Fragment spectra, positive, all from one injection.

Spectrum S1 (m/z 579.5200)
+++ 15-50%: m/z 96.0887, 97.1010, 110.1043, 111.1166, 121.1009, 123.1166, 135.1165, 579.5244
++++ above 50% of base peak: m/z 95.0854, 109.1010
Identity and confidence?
Low-mass fragments fit 135.1165 C10H15+, 121.1009 C9H13+, 109.1010 C8H13+, 97.1010 C7H13+, 95.0854 C7H11+. Formula: undetermined. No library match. Eluted at 3719 s.

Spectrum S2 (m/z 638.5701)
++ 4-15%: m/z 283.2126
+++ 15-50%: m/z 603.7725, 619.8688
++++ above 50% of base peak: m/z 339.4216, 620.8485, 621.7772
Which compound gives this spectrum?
Ion formula C39H76NO5+; adduct and structure open. This scan alone may not settle the call. Some main peaks are unassigned, so the spectrum may be mixed. Eluted at 3721 s.

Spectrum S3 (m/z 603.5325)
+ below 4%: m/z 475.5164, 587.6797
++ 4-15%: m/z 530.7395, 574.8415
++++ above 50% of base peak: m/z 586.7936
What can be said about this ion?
Ion formula C39H71O4+; adduct and structure open. This scan alone may not settle the call. Some main peaks are unassigned, so the spectrum may be mixed. Eluted at 3723 s.

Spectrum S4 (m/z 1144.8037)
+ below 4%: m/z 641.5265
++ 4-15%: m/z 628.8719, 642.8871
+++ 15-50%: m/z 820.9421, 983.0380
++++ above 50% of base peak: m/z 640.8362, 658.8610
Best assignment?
Best ion formula, uncertain: C62H114NO17+. This scan alone may not settle the call. Some main peaks are unassigned, so the spectrum may be mixed. Eluted at 3726 s.

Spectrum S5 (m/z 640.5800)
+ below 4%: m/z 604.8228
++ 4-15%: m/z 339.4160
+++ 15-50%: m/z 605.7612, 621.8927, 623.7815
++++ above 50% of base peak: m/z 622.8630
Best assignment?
Reads as inorganic or metal-containing ion. Confidence 0.65. Eluted at 3726 s.

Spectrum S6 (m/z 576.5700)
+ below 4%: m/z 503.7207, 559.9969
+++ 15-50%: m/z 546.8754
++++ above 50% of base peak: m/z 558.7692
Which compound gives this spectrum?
Reads as inorganic or metal-containing ion. Confidence 0.65. Eluted at 3728 s.

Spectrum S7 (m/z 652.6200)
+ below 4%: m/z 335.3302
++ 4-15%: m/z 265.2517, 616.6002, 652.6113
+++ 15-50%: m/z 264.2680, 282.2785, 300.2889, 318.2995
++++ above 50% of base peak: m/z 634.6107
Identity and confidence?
Losses from the precursor: H2O to 634.6107, 2 H2O to 616.6002. Peaks explained: 634.6107 C41H80NO3+, 300.2889 C18H38NO2+, 282.2785 C18H36NO+, 264.2680 C18H34N+. A weak lead: Cer 41:1;O3, C41H81NO4, [M+H]+. Confidence 0.54. Eluted at 3728 s.

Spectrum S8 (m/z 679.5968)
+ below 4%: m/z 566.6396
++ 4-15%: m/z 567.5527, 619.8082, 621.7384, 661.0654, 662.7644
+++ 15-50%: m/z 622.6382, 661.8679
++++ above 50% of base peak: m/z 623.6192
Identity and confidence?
Reads as inorganic or metal-containing ion. Confidence 0.65. Eluted at 3729 s.

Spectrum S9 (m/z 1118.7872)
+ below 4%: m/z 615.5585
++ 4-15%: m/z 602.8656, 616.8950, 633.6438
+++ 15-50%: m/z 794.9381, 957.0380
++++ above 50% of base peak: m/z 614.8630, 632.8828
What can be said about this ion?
Ion formula C60H112NO17+; adduct and structure open. This scan alone may not settle the call. Some main peaks are unassigned, so the spectrum may be mixed. Eluted at 3729 s.

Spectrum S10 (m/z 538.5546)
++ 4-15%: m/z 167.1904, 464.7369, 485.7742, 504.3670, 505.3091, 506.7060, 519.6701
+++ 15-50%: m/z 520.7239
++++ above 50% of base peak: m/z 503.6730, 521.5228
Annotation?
Reads as inorganic or metal-containing ion. Confidence 0.65. Eluted at 3730 s.

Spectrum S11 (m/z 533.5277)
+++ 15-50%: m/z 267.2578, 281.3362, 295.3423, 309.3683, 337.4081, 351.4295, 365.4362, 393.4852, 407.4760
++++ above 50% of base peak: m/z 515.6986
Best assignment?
Ion formula C36H69O2+; adduct and structure open. This scan alone may not settle the call. Some main peaks are unassigned, so the spectrum may be mixed. Eluted at 3733 s.

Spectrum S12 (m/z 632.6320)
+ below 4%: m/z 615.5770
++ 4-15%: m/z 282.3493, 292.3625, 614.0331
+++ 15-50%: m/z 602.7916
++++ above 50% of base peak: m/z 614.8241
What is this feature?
Ion formula C42H82NO2+; adduct and structure open. This scan alone may not settle the call. Some main peaks are unassigned, so the spectrum may be mixed. Eluted at 3733 s.

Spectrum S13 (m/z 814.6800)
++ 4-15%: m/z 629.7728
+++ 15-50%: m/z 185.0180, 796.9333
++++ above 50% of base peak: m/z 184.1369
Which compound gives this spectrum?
A weak lead: SM 41:3;O2, C46H89N2O6P, [M+NH4]+. This scan alone may not settle the call. Confidence 0.52. Eluted at 3735 s.

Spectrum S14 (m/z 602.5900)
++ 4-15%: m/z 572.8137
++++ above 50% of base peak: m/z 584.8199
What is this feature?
Reads as inorganic or metal-containing ion. This scan alone may not settle the call. Confidence 0.78. Eluted at 3736 s.

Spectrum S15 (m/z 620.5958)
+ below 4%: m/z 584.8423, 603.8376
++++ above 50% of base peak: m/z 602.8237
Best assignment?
Reads as inorganic or metal-containing ion. Confidence 0.65. Eluted at 3736 s.

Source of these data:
Sample origin: Homo sapiens
Instrument: LTQ Orbitrap Velos
Run details: method: lipidomics LC-MS/MS positive mode, HSS T3 column, LTQ Orbitrap Velos; treatment: icMERS-CoV infection; material: primary human airway epithelial cells; time: 36 h
Study: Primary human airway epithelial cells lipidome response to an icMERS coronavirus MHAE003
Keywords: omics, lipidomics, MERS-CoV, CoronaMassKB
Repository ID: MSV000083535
